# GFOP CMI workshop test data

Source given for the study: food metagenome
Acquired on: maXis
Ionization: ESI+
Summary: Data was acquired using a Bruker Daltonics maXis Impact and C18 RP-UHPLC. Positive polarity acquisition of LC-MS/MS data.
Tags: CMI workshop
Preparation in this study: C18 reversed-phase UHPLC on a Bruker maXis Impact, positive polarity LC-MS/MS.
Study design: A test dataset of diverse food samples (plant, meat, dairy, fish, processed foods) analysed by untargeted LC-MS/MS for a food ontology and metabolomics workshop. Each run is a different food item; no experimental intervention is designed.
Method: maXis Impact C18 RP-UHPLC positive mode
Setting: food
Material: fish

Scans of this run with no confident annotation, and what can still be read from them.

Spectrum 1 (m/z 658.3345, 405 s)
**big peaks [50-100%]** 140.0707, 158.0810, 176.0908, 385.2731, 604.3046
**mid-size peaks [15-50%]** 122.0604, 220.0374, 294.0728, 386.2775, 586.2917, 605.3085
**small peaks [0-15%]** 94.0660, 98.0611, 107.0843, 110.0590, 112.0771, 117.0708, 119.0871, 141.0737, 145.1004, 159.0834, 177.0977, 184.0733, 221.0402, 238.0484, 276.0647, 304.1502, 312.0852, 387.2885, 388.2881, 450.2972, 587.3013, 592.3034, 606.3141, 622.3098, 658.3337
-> Neutral losses: 3 H2O to 604.3046. Low-mass fragments fit 158.0810 C7H12NO3+, 140.0707 C7H10NO2+, 122.0604 C7H8NO+.

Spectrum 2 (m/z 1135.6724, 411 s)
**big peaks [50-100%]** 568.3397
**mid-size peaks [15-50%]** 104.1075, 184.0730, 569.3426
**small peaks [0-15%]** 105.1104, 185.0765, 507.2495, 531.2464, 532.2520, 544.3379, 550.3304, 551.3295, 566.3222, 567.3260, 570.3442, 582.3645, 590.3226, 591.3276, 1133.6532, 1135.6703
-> The ion is C60H101N2O14P2+. Some main peaks are unassigned, so the spectrum may be mixed.

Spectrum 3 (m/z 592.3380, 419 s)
**big peaks [50-100%]** 533.2636 [C27H43NaO7P+ (C3H9N lost)]
**mid-size peaks [15-50%]** 104.1069 [C5H14NO+], 146.9808, 534.2689, 592.3386 [C30H52NNaO7P+ (precursor)]
**small peaks [0-15%]** 86.0971 [C5H12N+], 104.0733, 105.1098, 114.0926, 131.0860, 164.9917, 184.0737, 240.1047, 305.1564, 369.2087, 387.2902 [C25H39O3+], 388.2807, 409.2730, 410.2734, 489.2386, 505.2019, 506.2031, 507.2448, 523.2146, 524.2100, 535.2664, 552.3459 [C30H51NO6P+ (HNaO lost)], 553.3453, 560.2958, 570.3553, 589.3290, 589.8293, 590.3257
-> Tentatively the lipid LPC 22:5 (C30H52NO7P, [M+Na]+). Estimated probability 0.54.

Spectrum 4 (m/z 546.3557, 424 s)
**big peaks [50-100%]** 184.0731
**mid-size peaks [15-50%]** 104.1071 [C5H14NO+], 146.9812, 546.3543 [C28H53NO7P+ (precursor)]
**small peaks [0-15%]** 86.0971 [C5H12N+], 105.1110, 125.0005 [C2H6O4P+], 143.0343 [C6H7O4+], 145.0485, 164.9897, 185.0765, 206.9959, 225.0076, 226.0097, 258.1082, 259.1113, 339.2882, 340.2934, 341.2658, 363.2821, 437.1938, 463.3063, 485.2639, 486.2591, 505.2049, 507.2452, 523.2151, 528.3441 [C28H51NO6P+ (H2O lost)], 544.3369
-> Probably LPC 20:3, C28H52NO7P, as [M+H]+. Estimated probability 0.70.

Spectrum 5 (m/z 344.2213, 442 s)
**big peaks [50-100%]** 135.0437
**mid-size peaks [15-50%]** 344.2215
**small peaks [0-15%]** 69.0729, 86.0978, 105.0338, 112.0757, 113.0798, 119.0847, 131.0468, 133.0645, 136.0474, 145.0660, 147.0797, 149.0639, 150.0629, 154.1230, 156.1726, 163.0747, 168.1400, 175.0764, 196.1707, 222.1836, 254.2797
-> Ranked ion formulas (unconfirmed): C21H30NO3+ 0.53. Top candidate: [M+H]+ of C21H29NO3. If C21H30NO3+: peaks explained: 154.1230 C9H16NO+, 135.0437 C8H7O2+, 112.0757 C6H10NO+. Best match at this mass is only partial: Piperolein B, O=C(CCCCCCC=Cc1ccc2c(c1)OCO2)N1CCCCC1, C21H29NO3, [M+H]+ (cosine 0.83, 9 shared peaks).

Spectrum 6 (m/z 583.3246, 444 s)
**big peaks [50-100%]** 155.0100 [C3H8O5P+]
**mid-size peaks [15-50%]** 184.0735, 341.3054 [C21H41O3+], 534.3388, 534.8407
**small peaks [0-15%]** 98.9846 [H4O4P+], 104.1073, 133.0874, 246.9812, 267.2675, 317.0631 [C9H18O10P+], 342.3022, 348.1220, 421.2764, 429.3315, 534.2775, 535.3439, 558.0162
-> Probably LPI 18:0, C27H53O12P, as [M+H-H2O]+. Estimated probability 0.74.

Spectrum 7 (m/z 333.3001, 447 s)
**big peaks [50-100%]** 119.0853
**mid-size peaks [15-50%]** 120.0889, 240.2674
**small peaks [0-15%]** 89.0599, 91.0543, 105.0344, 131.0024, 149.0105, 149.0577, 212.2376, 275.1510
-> Low-mass fragments fit 119.0853 C9H11+, 91.0543 C7H7+, 89.0599 C4H9O2+. Ranked ion formulas (unconfirmed): C19H41O4+ 0.34.

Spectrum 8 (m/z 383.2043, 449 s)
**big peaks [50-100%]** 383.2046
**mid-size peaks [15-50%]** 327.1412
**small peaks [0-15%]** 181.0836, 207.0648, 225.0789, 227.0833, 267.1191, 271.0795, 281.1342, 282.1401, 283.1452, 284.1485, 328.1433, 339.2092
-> Tentatively Tributyl citrate, CCCCOC(=O)CC(O)(CC(=O)OCCCC)C(=O)OCCCC or a related isomer (C18H32O7, [M+Na]+).

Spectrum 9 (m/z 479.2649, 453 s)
**big peaks [50-100%]** 399.3074 [C21H44NaO5+ (SO3 lost)]
**mid-size peaks [15-50%]** 341.3057, 400.3110
**small peaks [0-15%]** 149.0140, 246.9787, 339.2864, 342.3152, 399.2300, 400.2532, 401.3141
-> [M+Na]+ of C21H44O8S; probably CCCCCCCCCCCCCOCCOCCOCCOCCOS(=O)(=O)O or a near isomer. Estimated probability 0.76.
Structure candidates for C21H44O8S [M+Na]+, most likely first: CCCCCCCCCCCCCOCCOCCOCCOCCOS(=O)(=O)O, p=76%; not listed, p=24%

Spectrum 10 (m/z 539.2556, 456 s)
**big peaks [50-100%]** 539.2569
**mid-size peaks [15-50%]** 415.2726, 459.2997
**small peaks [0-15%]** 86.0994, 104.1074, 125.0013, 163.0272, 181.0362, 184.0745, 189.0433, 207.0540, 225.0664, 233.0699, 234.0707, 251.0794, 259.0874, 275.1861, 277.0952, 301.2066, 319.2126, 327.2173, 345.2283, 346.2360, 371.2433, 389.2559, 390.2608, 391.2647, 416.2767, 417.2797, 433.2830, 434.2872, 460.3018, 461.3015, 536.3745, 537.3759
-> Neutral losses: SO3 to 459.2997. Low-mass fragments fit 104.1074 C5H14NO+.

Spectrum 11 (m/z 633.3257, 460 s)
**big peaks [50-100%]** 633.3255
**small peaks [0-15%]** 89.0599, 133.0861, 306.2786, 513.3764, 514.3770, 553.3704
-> Neutral losses: SO3 to 553.3704. Low-mass fragments fit 133.0861 C6H13O3+, 89.0599 C4H9O2+. Commonly read as 133.0861 (polyethylene glycol unit), 89.0599 (polyethylene glycol unit), though other structures fit.

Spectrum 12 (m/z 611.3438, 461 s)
**big peaks [50-100%]** 531.3873 [C27H56NaO8+ (SO3 lost)]
**mid-size peaks [15-50%]** 532.3925
**small peaks [0-15%]** 184.0719, 359.2474, 360.2482, 459.2198, 477.2197, 533.3925, 534.3940, 539.2232, 609.3437
-> Tentatively CCCCCCCCCCCCCOCCOCCOCCOCCOCCOCCOCCOS(=O)(=O)O or a related isomer (C27H56O11S, [M+Na]+). Estimated probability 0.60.
Structure candidates for C27H56O11S [M+Na]+, most likely first: CCCCCCCCCCCCCOCCOCCOCCOCCOCCOCCOCCOS(=O)(=O)O, p=60%; not listed, p=40%

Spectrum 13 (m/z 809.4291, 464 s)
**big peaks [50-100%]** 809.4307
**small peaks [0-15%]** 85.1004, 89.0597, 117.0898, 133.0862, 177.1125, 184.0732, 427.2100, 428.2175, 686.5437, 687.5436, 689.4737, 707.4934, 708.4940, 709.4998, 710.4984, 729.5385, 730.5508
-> Low-mass fragments fit 133.0862 C6H13O3+, 89.0597 C4H9O2+. Commonly read as 133.0862 (polyethylene glycol unit), 89.0597 (polyethylene glycol unit), though other structures fit.

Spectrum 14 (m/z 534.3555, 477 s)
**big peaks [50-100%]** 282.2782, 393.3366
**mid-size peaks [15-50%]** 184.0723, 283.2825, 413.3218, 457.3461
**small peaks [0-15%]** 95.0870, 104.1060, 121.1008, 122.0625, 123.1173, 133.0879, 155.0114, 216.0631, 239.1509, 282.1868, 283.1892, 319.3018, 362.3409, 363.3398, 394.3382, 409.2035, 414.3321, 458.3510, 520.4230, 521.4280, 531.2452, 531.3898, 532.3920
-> Tentative composition C27H53NO7P+.

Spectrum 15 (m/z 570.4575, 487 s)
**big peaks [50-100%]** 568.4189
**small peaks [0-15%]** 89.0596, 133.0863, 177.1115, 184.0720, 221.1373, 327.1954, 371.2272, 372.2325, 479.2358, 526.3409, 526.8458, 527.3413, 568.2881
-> The ion is C29H64NO9+. A better scan would help confirm this. Some main peaks are unassigned, so the spectrum may be mixed.

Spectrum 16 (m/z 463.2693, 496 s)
**big peaks [50-100%]** 383.3137 [C21H44NaO4+ (SO3 lost)]
**mid-size peaks [15-50%]** 384.3179
**small peaks [0-15%]** 184.0747, 223.0665, 224.0618, 225.0414, 281.0526, 299.0615, 300.0620, 385.3234, 463.2624
-> [M+Na]+ of C21H44O7S; probably 2-[2-(2-pentadecoxyethoxy)ethoxy]ethyl hydrogen sulfate, CCCCCCCCCCCCCCCOCCOCCOCCOS(=O)(=O)O or a near isomer. Estimated probability 0.71.
Structure candidates for C21H44O7S [M+Na]+, most likely first: 2-[2-(2-pentadecoxyethoxy)ethoxy]ethyl hydrogen sulfate, CCCCCCCCCCCCCCCOCCOCCOCCOS(=O)(=O)O, p=71%; not listed, p=29%
